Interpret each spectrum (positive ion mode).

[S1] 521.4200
[163.1481,30] (C12H19+), [135.1169,35] (C10H15+), [127.0755,38] (C7H11O2+), [123.1171,39] (C9H15+), [121.1013,37], [109.1015,50] (C8H13+), [107.0860,40] (C8H11+), [95.0860,63] (C7H11+), [85.0654,38] (C5H9O+), [81.0705,100] (C6H9+)
ID: Likely formula C32H56O5 ([M+H]+, ion C32H57O5+). Eluted at 12.4 min.

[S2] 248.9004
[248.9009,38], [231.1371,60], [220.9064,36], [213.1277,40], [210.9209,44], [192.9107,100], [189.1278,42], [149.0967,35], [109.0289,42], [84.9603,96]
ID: Reads as inorganic or metal-containing ion. This scan alone may not settle the call. Eluted at 13.2 min.

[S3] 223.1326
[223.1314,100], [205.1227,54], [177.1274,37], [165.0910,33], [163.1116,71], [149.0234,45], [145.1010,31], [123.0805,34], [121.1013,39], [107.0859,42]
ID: Mass differences fit H2O to 205.1227, CH2O2 to 177.1274, C2H4O2 to 163.1116. Small ions: 163.1116 C11H15O+, 107.0859 C8H11+. No formula scored well. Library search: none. Eluted at 13.6 min.

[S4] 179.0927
[179.0932,25] (C8H11N4O+ precursor), [162.1024,8], [161.0822,7] (C8H9N4+ (loss of H2O)), [138.1022,10], [137.0823,100] (C6H9N4+ (loss of C2H2O)), [136.0870,7] (C7H10N3+ (loss of HNCO)), [120.0559,6] (C6H6N3+ (loss of C2H5NO)), [110.0719,6] (C5H8N3+ (loss of C3H3NO)), [95.0610,27] (C5H7N2+ (loss of C3H4N2O)), [81.0454,11] (C4H5N2+ (loss of C4H6N2O))
ID: Likely formula C8H10N4O ([M+H]+, ion C8H11N4O+). Eluted at 12.7 min.

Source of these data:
Source given for the study: environmental samples
MS platform: Q Exactive
Material: seawater dissolved organic matter
Method: positive mode
Extract: PPL solid-phase extraction
Dataset: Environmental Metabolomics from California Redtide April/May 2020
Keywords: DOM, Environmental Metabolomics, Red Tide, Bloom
